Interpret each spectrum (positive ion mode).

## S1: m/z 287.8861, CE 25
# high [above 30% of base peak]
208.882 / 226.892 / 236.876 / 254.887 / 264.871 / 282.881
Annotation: Likely inorganic or metal-containing ion. Estimated probability 0.80.

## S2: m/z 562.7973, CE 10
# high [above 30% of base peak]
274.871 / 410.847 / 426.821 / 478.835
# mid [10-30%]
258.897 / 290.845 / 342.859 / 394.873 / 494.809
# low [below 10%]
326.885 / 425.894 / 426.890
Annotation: Likely inorganic or metal-containing ion. Estimated probability 0.65.

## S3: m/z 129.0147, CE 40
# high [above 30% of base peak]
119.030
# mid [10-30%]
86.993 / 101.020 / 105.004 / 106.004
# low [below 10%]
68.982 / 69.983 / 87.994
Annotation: Probably not a sample metabolite as such: magnesium adduct ion, MgC2H5N2O3+. Estimated probability 0.75.

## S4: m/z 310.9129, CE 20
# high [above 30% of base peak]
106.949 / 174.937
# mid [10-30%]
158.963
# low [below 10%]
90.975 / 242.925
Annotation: Likely inorganic or metal-containing ion. Estimated probability 0.80.

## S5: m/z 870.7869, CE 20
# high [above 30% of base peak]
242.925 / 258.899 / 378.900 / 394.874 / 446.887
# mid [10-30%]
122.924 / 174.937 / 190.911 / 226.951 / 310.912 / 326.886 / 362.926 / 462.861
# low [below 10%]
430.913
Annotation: Probably not a sample metabolite as such: salt cluster ion, C12O12F18Na5K2+. Estimated probability 0.83.

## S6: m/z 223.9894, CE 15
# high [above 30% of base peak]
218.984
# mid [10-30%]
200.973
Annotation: Likely inorganic or metal-containing ion. Estimated probability 0.65.

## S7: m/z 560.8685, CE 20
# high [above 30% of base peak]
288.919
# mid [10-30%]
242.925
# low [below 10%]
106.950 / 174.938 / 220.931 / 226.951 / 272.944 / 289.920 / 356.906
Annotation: Likely inorganic or metal-containing ion. Estimated probability 0.80.

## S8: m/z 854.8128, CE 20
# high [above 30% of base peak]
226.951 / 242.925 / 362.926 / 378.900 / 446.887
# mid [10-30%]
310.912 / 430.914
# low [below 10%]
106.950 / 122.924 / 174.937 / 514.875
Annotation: Probably not a sample metabolite as such: salt cluster ion, C12H8O20F6Na10K+. Estimated probability 0.86.

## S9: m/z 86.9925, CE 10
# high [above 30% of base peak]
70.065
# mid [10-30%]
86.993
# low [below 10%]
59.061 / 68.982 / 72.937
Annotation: Likely inorganic or metal-containing ion. This scan alone may not settle the call. Estimated probability 0.72.

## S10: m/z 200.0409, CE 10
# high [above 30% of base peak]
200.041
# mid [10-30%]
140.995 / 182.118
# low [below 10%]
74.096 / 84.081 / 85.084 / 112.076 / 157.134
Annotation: Not annotated.

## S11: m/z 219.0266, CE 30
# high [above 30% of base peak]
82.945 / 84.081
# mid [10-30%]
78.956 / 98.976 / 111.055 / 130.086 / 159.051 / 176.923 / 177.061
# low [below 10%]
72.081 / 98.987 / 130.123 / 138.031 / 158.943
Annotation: Fragments with one fitting formula: 111.055 C5H7N2O+.

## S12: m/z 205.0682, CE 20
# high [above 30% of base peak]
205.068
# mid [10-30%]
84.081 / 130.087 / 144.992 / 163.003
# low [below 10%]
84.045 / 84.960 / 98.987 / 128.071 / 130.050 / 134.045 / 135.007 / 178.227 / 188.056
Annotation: Fragments with one fitting formula: 130.050 C5H8NO3+, 128.071 C6H10NO2+, 84.081 C5H10N+, 84.045 C4H6NO+. Commonly read as 84.081 (lysine or pipecolate immonium), though other structures fit.

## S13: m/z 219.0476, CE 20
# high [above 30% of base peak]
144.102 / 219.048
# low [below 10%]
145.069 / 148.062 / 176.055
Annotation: No annotation.

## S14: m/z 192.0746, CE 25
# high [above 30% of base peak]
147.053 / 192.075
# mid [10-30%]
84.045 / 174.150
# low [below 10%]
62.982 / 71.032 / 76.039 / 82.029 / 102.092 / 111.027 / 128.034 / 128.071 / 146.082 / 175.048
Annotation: C7H11N3NaO2+; most likely C7H11N3O2 as [M+Na]+. No structure assigned. Estimated probability 0.89.
Chance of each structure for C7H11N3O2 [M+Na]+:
0.30 1-Methyl-L-histidine, Cn1cnc(CC(N)C(=O)O)c1
0.03 3-methylhistidine, Cn1cncc1CC(N)C(=O)O
0.67 other
Peak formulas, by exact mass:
192.075 C7H11N3NaO2+ precursor
175.048 C7H8N2NaO2+ (loss of NH3)
147.053 C6H8N2NaO+ (loss of CH3NO)
128.071 C6H10NO2+ (loss of CHN2Na)
84.045 C4H6NO+ (loss of C3H5N2NaO)
82.029 C4H4NO+ (loss of C3H7N2NaO)
76.039 C2H6NO2+ (loss of C5H5N2Na)

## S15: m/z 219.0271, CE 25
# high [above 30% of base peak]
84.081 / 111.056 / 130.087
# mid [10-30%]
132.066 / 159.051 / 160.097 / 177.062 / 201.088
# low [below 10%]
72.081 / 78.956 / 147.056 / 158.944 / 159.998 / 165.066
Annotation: Fragments with one fitting formula: 111.056 C5H7N2O+.

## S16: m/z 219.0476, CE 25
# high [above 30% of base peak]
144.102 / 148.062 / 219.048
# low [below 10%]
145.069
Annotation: Unassigned.

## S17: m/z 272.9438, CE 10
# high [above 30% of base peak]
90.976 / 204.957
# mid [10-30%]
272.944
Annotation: Likely inorganic or metal-containing ion. This scan alone may not settle the call. Estimated probability 0.78.

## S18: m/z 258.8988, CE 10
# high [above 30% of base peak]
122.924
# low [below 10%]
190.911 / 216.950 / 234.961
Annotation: Likely inorganic or metal-containing ion. Estimated probability 0.80.

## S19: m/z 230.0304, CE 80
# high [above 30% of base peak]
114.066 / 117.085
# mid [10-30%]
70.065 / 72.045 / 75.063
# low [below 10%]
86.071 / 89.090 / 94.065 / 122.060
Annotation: Tentative composition C7H10KN3NaO2+. This ion alone may not settle the call. Estimated probability 0.86.
Peak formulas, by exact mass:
122.060 C7H8NO+ (loss of H2KN2NaO)
114.066 C4H8N3O+ (loss of C3H2KNaO)
94.065 C6H8N+ (loss of CH2KN2NaO2)
86.071 C3H8N3+ (loss of C4H2KNaO2)
72.045 C3H6NO+ (loss of C4H4KN2NaO)
70.065 C4H8N+ (loss of C3H2KN2NaO2)

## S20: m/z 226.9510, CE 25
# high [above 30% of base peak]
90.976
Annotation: Likely inorganic or metal-containing ion. Estimated probability 0.65.

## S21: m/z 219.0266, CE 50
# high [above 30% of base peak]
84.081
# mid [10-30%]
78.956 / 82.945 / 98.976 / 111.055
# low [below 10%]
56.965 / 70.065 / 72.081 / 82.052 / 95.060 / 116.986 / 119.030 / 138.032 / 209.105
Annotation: Fragments with one fitting formula: 111.055 C5H7N2O+, 70.065 C4H8N+.

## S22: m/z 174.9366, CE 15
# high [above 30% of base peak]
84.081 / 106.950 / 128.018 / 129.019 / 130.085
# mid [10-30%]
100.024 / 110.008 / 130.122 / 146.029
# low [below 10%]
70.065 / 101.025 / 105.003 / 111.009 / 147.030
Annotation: Unknown.

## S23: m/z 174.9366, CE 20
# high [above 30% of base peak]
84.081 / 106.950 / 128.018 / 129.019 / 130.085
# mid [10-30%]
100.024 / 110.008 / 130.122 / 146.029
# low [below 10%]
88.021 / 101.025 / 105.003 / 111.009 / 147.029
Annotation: Unknown.

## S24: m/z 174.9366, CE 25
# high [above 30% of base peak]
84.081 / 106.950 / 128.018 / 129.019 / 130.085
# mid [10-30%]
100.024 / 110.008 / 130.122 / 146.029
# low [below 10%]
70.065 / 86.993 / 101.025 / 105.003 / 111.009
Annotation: Not annotated.

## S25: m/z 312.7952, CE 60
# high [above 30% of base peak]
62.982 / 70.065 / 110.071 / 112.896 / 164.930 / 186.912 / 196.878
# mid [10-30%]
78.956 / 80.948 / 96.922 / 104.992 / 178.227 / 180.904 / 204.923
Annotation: Likely inorganic or metal-containing ion. Estimated probability 0.65.

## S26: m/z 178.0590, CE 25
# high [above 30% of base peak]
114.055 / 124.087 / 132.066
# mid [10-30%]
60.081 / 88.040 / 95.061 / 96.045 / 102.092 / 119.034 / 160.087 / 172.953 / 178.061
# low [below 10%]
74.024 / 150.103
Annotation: C6H9N3NaO2+; most likely C6H9N3O2 as [M+Na]+. No structure assigned. This scan alone may not settle the call. Estimated probability 0.93.
Chance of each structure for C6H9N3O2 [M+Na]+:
0.38 histidine, NC(Cc1c[nH]cn1)C(=O)O
0.62 other
Peak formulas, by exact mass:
178.061 C6H9N3NaO2+ precursor
114.055 C5H8NO2+ (loss of CHN2Na)
96.045 C5H6NO+ (loss of CH3N2NaO)
95.061 C5H7N2+ (loss of CH2NNaO2)
88.040 C3H6NO2+ (loss of C3H3N2Na)
74.024 C2H4NO2+ (loss of C4H5N2Na)

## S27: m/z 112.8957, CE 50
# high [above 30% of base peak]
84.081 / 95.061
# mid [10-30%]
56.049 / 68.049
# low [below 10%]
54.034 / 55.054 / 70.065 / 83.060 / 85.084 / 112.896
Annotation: Unknown.

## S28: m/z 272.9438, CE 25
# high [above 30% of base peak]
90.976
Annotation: Likely inorganic or metal-containing ion. This scan alone may not settle the call. Estimated probability 0.78.

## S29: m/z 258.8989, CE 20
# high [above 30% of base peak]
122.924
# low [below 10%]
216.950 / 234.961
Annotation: Likely inorganic or metal-containing ion. Estimated probability 0.80.

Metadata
Organism listed for the study: Homo sapiens
Dataset: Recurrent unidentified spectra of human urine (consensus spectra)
